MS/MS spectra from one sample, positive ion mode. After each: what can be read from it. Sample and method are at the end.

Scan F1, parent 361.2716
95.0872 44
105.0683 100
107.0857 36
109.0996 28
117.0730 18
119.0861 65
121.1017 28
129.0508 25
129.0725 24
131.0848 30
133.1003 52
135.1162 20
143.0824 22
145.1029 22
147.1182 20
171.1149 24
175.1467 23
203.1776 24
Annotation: Small ions: 135.1162 C10H15+, 133.1003 C10H13+, 131.0848 C10H11+, 107.0857 C8H11+. RT 408 s.

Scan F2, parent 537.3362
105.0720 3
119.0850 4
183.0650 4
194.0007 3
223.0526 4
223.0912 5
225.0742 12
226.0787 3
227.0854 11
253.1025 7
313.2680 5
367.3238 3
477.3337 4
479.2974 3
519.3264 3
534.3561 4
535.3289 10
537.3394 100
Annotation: Losses from the precursor: H2O to 519.3264. Small ions: 119.0850 C9H11+. RT 439 s.

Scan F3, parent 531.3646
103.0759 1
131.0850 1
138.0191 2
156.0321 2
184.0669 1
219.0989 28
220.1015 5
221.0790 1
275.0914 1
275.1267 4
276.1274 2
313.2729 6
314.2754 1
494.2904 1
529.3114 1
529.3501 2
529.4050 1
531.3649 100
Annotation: Best ion formula, uncertain: C30H52NaO6+. Confidence 0.52. RT 483 s.
Assigned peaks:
219.0989: C11H16NaO3+
275.1267: C16H19O4+
313.2729: C19H37O3+
531.3649: precursor

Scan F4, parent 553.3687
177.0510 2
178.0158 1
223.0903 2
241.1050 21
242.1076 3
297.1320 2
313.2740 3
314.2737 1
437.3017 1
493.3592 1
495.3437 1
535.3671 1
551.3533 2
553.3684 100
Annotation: Unknown. RT 453 s.

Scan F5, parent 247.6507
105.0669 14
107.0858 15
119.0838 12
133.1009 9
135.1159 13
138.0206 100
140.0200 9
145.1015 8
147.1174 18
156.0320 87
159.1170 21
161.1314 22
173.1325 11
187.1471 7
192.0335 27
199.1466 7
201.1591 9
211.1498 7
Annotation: No annotation. RT 245 s.

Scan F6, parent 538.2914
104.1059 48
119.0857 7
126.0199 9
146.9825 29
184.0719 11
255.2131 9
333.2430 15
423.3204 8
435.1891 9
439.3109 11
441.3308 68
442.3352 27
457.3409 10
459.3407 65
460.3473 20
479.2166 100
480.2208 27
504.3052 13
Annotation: Losses from the precursor: H2S to 504.3052, C3H9N to 479.2166. Small ions: 119.0857 C9H11+, 104.1059 C5H14NO+. RT 318 s.

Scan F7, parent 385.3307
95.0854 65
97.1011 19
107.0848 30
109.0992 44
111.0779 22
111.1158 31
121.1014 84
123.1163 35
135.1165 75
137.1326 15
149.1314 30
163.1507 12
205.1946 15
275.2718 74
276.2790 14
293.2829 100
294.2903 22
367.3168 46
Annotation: Tentatively the lipid MG 20:1 (C23H44O4, [M+H]+). Confidence 0.56. RT 464 s.
Assigned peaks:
95.0854: C7H11+
97.1011: C7H13+
107.0848: C8H11+
111.1158: C8H15+
121.1014: C9H13+
123.1163: C9H15+
135.1165: C10H15+
137.1326: C10H17+
149.1314: C11H17+
205.1946: C15H25+
275.2718: C20H35+
293.2829: C20H37O+

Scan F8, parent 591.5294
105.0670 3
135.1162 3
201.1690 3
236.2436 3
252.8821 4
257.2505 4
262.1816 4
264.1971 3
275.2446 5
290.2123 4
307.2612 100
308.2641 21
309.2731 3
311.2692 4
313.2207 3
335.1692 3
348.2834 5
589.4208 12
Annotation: Best ion formula, uncertain: C36H72NaO4+. Confidence 0.55. RT 510 s.
Assigned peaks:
307.2612: C20H35O2+

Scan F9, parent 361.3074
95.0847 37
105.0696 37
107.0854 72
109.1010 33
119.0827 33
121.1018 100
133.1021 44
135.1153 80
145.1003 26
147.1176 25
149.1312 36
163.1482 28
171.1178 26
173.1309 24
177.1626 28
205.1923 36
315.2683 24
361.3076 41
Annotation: Best ion formula, uncertain: C24H41O2+. RT 507 s.

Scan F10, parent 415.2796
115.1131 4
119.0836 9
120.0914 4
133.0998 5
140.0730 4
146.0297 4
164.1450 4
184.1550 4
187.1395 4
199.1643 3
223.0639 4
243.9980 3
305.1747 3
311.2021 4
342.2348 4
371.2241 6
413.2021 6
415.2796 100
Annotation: Best ion formula, uncertain: C24H40NaO4+. This ion alone may not settle the call. RT 423 s.

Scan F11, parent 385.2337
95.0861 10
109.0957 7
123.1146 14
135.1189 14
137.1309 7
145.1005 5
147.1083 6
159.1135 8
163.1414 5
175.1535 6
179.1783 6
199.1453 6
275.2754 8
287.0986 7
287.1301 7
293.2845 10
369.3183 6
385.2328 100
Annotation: Best ion formula, uncertain: C22H34NaO4+. RT 471 s.

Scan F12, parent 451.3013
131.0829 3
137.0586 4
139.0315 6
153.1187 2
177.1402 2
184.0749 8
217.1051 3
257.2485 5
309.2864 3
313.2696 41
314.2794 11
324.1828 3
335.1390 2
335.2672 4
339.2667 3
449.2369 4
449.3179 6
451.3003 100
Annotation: Best ion formula, uncertain: C24H44NaO6+. RT 450 s.

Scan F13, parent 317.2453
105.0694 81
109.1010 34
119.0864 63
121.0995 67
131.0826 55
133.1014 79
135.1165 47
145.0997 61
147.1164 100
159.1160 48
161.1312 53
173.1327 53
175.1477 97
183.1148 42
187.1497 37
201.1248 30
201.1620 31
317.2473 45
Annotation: Best ion formula, uncertain: C21H33O2+. Confidence 0.80. RT 458 s.
Assigned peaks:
105.0694: C8H9+
109.1010: C8H13+
133.1014: C10H13+
135.1165: C10H15+
145.0997: C11H13+
147.1164: C11H15+
159.1160: C12H15+
161.1312: C12H17+
173.1327: C13H17+
175.1477: C13H19+
317.2473: precursor

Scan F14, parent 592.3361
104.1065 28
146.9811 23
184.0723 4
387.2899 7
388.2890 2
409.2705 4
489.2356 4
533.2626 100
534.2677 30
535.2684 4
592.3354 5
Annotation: Tentatively the lipid LPC 22:5 (C30H52NO7P, [M+Na]+). Confidence 0.55. RT 361 s.
Assigned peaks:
104.1065: C5H14NO+
146.9811: C2H5NaO4P+
533.2626: C27H43NaO7P+
592.3354: precursor

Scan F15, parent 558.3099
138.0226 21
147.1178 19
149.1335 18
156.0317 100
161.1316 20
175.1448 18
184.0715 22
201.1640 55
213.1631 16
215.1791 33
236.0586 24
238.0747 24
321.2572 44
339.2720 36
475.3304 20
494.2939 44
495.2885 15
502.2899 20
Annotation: Losses from the precursor: CH2O2 + H2O to 494.2939. Small ions: 161.1316 C12H17+. RT 304 s.

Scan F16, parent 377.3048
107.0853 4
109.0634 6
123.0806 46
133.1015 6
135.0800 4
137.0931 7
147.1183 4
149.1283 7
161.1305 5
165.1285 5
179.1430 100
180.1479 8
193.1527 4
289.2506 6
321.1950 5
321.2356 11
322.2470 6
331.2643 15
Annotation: C24H41O3+; most likely C24H40O3 as [M+H]+. No structure assigned. A better scan would help confirm this. Confidence 0.76. RT 507 s.
Assigned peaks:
107.0853: C8H11+
109.0634: C7H9O+
123.0806: C8H11O+
133.1015: C10H13+
135.0800: C9H11O+
179.1430: C12H19O+
289.2506: C20H33O+
Structure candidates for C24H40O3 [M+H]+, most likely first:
0.10 CCCCCc1oc(C=CCCCCCCCCCCC(=O)O)c(C)c1C (in silico)
0.90 not listed

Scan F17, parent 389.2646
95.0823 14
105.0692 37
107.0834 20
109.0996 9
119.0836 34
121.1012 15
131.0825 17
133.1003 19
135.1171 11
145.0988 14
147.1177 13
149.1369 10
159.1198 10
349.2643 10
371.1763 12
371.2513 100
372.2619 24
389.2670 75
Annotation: Best ion formula, uncertain: C22H38NaO4+. Confidence 0.54. RT 431 s.
Assigned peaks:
105.0692: C8H9+
121.1012: C9H13+
133.1003: C10H13+
135.1171: C10H15+
372.2619: C22H37NaO3+•
389.2670: precursor

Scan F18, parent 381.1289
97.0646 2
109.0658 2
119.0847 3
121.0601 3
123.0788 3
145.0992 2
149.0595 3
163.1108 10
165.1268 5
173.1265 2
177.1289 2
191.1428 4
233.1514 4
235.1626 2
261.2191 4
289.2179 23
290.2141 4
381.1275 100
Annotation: Best ion formula, uncertain: C20H22NaO6+. RT 336 s.

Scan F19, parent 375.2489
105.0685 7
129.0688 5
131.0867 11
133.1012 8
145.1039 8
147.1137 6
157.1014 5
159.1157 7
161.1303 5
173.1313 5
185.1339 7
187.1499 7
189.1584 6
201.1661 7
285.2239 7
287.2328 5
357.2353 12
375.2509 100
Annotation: Best ion formula, uncertain: C21H36NaO4+. RT 416 s.

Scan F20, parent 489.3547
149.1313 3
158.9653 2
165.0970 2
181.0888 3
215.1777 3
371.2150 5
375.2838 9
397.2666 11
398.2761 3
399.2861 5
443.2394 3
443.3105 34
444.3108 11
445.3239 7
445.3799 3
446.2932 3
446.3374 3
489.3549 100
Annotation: Best ion formula, uncertain: C28H50NaO5+. A better scan would help confirm this. Confidence 0.57. RT 498 s.
Assigned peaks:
149.1313: C11H17+
215.1777: C16H23+
375.2838: C22H40NaO3+
443.3105: C26H44NaO4+
489.3549: precursor

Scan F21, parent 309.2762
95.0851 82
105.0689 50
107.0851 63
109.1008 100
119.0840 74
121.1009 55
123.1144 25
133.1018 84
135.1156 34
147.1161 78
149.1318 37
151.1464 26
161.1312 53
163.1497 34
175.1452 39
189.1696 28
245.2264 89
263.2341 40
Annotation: C20H37O2+; most likely C20H36O2 as [M+H]+. No structure assigned. Likely class: Fatty Acyls. Confidence 0.92. RT 493 s.
Assigned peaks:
95.0851: C7H11+
105.0689: C8H9+
107.0851: C8H11+
109.1008: C8H13+
121.1009: C9H13+
135.1156: C10H15+
147.1161: C11H15+
149.1318: C11H17+
161.1312: C12H17+
245.2264: C18H29+

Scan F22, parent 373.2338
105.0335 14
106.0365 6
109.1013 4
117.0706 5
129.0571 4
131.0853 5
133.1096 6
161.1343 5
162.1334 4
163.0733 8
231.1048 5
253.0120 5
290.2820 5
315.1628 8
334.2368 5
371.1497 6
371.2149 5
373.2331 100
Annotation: Best ion formula, uncertain: C21H34NaO4+. RT 375 s.

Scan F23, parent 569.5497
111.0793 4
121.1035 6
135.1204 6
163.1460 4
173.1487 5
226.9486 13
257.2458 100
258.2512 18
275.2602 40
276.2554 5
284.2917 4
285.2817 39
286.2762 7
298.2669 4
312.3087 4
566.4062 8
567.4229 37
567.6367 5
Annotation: Best ion formula, uncertain: C36H73O4+. A better scan would help confirm this. RT 512 s.

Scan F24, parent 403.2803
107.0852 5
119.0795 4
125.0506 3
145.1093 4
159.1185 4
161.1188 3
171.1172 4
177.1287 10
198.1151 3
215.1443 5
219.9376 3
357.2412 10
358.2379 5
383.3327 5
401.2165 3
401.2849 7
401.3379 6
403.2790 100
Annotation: Small ions: 107.0852 C8H11+. RT 476 s.

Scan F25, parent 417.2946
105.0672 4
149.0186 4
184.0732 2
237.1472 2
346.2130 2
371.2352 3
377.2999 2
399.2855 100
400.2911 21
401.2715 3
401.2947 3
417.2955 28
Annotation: Losses from the precursor: H2O to 399.2855. Ranked ion formulas (unconfirmed): C21H41N2O6+ (60% of fragment height). If right, neutral C21H40N2O6, [M+H]+. Assuming C21H41N2O6+: fragment formulas: 399.2855 C21H39N2O5+, 149.0186 C3H5N2O5+. RT 453 s.

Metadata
Source given for the study: animalia
Mass spectrometer: maXis
Preparation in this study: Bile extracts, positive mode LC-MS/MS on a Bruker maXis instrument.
Method: positive mode LC-MS/MS, maXis
Material: bile
Project: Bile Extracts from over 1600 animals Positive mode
